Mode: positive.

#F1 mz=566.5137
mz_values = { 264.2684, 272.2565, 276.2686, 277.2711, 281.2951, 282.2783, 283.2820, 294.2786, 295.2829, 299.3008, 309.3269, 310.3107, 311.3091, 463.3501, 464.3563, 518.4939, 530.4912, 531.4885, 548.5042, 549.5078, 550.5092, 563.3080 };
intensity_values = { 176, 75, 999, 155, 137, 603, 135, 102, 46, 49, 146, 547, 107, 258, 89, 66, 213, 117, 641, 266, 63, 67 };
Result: Ion formula probably C35H68NO4+. This ion alone may not settle the call. tR 12.7 min.

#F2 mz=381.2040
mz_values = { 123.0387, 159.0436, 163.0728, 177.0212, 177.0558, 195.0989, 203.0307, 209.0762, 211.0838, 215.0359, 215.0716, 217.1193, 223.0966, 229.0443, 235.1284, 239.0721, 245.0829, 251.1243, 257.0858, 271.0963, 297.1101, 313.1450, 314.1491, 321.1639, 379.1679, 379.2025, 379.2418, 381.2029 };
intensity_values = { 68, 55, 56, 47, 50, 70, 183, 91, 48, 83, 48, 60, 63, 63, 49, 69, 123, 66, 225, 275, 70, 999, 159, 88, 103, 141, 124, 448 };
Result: Ion formula probably C24H29O4+. This scan alone may not settle the call. tR 12.8 min.

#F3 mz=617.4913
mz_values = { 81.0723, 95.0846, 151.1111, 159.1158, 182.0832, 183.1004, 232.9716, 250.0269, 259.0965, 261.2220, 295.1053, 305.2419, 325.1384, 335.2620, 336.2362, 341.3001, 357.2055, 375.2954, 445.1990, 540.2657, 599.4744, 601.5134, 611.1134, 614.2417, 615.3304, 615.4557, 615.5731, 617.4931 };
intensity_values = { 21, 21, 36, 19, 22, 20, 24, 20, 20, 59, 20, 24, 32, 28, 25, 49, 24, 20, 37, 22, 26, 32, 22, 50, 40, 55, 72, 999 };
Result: Small ions: 159.1158 C12H15+, 151.1111 C10H15O+, 95.0846 C7H11+. tR 12.7 min.

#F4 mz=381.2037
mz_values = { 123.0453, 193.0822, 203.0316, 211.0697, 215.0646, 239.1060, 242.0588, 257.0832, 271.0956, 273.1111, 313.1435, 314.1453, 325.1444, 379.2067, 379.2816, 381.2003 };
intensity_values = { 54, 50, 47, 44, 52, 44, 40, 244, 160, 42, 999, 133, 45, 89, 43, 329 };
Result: Ion formula probably C22H30NaO4+. This scan alone may not settle the call. tR 12.6 min.

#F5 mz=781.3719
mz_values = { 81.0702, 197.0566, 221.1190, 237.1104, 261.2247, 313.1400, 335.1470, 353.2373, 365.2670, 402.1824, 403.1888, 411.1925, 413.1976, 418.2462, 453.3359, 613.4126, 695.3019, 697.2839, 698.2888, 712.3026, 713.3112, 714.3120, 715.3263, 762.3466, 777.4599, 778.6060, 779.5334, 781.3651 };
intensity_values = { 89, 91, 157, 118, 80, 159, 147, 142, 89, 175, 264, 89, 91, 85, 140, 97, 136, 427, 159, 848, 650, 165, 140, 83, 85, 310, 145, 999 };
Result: Ion formula probably C48H54NaO8+. This scan alone may not settle the call. tR 12.6 min.

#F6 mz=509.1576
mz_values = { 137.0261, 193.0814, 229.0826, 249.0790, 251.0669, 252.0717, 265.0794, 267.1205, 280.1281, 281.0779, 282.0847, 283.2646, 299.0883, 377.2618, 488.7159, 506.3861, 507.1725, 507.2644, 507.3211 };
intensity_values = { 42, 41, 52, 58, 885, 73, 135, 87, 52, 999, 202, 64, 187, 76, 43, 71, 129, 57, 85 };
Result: Likely metal adduct ion. tR 12.7 min.

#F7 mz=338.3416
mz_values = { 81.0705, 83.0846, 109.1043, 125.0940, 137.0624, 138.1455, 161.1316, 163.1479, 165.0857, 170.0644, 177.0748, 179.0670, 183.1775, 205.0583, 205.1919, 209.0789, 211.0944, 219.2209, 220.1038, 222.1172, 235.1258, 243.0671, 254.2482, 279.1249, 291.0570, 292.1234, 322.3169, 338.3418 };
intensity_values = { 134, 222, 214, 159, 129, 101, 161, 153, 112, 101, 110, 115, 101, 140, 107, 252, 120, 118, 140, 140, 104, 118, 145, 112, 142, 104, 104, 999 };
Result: The ion is C22H44NO+. This scan alone may not settle the call. tR 12.8 min.

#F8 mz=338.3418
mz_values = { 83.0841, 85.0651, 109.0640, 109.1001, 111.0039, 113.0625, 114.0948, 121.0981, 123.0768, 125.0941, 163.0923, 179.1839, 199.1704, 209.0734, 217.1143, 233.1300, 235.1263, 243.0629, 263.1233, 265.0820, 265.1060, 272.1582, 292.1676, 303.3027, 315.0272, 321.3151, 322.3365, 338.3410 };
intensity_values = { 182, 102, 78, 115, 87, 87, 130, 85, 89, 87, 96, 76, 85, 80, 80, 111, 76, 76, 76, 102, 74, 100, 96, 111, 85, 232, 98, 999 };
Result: Ion formula probably C22H44NO+. This scan alone may not settle the call. tR 12.7 min.

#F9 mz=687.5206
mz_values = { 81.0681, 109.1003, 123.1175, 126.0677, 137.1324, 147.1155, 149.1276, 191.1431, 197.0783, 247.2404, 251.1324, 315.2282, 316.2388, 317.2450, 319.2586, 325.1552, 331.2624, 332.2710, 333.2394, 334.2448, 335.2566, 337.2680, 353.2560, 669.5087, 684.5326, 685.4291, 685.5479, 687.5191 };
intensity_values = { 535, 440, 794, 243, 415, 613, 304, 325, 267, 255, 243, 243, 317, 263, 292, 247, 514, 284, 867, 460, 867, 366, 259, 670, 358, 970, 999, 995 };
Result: Ion formula probably C42H71O7+. This scan alone may not settle the call. tR 12.7 min.

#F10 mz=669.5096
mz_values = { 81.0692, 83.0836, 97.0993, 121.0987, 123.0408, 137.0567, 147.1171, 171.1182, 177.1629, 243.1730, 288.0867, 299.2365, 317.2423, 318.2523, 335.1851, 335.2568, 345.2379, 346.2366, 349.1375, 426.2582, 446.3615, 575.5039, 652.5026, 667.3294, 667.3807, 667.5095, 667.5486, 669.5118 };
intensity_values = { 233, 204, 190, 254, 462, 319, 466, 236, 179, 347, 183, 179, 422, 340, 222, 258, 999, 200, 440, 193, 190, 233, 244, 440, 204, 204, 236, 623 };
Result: Small ions: 81.0692 C6H9+. tR 12.7 min.

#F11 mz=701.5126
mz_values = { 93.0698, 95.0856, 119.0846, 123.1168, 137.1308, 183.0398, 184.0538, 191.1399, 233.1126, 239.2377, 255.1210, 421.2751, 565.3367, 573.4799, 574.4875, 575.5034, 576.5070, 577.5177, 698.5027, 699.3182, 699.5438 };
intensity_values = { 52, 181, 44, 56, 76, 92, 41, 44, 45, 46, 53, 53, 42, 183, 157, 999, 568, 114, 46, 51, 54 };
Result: Ion formula probably C39H74O8P+. This scan alone may not settle the call. tR 12.7 min.

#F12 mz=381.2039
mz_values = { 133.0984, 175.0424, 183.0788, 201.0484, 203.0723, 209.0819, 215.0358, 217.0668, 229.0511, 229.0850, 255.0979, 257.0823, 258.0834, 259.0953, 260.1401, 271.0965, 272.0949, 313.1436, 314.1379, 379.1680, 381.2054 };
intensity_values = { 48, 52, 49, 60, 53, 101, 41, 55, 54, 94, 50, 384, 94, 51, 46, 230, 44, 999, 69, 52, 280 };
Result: Ion formula probably C22H30NaO4+. This scan alone may not settle the call. tR 12.7 min.

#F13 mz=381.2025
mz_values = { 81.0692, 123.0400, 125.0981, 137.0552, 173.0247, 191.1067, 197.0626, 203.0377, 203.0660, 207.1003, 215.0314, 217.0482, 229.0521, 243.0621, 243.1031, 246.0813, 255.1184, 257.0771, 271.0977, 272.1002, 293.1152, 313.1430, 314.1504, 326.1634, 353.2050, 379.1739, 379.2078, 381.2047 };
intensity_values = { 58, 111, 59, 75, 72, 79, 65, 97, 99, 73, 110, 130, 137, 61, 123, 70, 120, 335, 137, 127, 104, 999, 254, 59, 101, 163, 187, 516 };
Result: Small ions: 81.0692 C6H9+. tR 12.7 min.

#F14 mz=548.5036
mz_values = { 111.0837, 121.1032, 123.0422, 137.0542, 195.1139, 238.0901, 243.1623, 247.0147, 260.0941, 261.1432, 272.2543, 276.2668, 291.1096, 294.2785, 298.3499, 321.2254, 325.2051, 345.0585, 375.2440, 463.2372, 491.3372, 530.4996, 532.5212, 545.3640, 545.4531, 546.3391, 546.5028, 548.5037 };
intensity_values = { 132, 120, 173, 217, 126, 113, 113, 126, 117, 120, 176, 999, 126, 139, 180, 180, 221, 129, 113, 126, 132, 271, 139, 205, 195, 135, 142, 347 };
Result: The ion is C35H66NO3+. This scan alone may not settle the call. Much of the strong signal is not assigned to this ion. tR 12.8 min.

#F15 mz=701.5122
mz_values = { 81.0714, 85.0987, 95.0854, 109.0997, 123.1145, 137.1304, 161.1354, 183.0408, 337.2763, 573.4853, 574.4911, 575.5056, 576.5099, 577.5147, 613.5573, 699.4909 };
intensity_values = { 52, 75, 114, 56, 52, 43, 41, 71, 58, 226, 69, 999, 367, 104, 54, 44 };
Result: Ion formula probably C39H74O8P+. This scan alone may not settle the call. tR 12.7 min.

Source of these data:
Sample origin: Citrus sinensis
Acquired on: maXis 4G
Preparation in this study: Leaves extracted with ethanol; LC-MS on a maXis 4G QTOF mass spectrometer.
Material: leaf
Extract: ethanol
Method: maXis 4G LC-MS
Title: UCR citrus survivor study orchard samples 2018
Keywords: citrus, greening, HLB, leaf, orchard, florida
